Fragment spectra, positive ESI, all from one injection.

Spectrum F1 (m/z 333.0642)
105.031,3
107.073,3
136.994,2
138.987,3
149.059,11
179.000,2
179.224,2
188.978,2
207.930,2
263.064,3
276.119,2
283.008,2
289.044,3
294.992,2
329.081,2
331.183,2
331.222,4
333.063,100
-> Best ion formula, uncertain: C12H14N4NaO4S+. Another ion of the same compound would help confirm this. Eluted at 3.2 min.

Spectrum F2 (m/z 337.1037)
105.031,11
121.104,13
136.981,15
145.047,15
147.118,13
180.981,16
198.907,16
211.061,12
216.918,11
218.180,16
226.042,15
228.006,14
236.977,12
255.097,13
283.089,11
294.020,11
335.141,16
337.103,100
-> Best ion formula, uncertain: C18H18NaO5+. Another ion of the same compound would help confirm this. Eluted at 3.3 min.

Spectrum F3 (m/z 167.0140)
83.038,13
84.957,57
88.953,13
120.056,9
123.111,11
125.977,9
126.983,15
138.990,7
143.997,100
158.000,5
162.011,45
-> Reads as calcium adduct ion (CaC5H7N2O2+). This scan alone may not settle the call. (p = 0.80). Eluted at 4.2 min.

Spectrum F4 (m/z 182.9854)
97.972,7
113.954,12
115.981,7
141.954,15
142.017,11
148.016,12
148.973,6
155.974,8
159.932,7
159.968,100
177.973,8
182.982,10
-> Reads as inorganic or metal-containing ion. (p = 0.80). Eluted at 4.3 min.

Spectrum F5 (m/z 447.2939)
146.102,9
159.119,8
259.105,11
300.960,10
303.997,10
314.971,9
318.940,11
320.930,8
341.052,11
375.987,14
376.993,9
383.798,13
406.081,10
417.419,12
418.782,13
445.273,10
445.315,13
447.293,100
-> Best ion formula, uncertain: C21H44NaO8+. Another ion of the same compound would help confirm this. Some main peaks are unassigned, so the spectrum may be mixed. Eluted at 4.3 min.

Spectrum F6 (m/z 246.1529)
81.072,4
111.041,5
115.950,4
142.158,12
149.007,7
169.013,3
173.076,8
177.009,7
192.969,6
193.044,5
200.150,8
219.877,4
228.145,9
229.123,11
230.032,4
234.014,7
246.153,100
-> Ion formula C12H24NO2S+; adduct and structure open. This scan alone may not settle the call. Eluted at 4.4 min.

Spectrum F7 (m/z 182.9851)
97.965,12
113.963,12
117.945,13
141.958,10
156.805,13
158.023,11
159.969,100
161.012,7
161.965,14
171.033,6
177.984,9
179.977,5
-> Reads as inorganic or metal-containing ion. (p = 0.80). Eluted at 4.7 min.

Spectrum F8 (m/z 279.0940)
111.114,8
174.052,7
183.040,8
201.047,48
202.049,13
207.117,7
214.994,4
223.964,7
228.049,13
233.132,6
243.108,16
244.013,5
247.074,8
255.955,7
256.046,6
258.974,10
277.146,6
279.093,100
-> Tentatively Triphenylphosphine oxide, O=P(c1ccccc1)(c1ccccc1)c1ccccc1 (C18H15OP, [M+H]+). Eluted at 4.9 min.

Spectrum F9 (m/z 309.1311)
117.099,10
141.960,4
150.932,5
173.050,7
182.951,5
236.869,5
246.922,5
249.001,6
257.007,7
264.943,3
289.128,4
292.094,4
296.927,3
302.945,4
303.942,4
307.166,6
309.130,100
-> Ion formula C14H22NaO6+; adduct and structure open. Another ion of the same compound would help confirm this. Eluted at 5.0 min.

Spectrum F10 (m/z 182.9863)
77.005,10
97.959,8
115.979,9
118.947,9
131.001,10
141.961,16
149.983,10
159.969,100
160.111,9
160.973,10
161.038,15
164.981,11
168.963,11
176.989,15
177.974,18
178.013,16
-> Reads as inorganic or metal-containing ion. (p = 0.65). Eluted at 5.1 min.

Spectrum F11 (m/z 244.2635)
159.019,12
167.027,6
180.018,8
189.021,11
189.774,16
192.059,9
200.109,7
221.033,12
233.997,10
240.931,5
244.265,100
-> Best ion formula, uncertain: C15H34NO+. Eluted at 5.6 min.

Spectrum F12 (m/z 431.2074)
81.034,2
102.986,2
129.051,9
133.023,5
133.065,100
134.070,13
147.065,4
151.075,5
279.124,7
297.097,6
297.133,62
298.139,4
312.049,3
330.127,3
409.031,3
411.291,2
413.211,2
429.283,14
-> Best ion formula, uncertain: C24H31O7+. This scan alone may not settle the call. (p = 0.79). Eluted at 5.7 min.

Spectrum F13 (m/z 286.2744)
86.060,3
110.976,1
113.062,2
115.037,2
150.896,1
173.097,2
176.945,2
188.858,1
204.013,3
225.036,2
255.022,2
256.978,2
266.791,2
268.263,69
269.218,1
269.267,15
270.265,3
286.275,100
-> Ion C17H36NO2+, likely [M+H]+ of C17H35NO2; structure open. This scan alone may not settle the call. (p = 0.77). Eluted at 6.0 min.

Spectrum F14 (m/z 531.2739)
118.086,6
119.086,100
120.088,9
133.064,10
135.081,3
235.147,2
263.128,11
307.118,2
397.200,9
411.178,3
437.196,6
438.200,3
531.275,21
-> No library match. No formula scored well. By mass alone: 119.086 C9H11+, 118.086 C5H12NO2+. Eluted at 6.1 min.

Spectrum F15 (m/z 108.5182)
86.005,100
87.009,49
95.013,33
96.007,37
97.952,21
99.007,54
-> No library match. No formula scored well. Eluted at 6.2 min.

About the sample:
Organism: Mus musculus
Acquired on: maXis
Material: small intestine
Treatment: control with PIC
Project: CalTech murine model autism study
Tags: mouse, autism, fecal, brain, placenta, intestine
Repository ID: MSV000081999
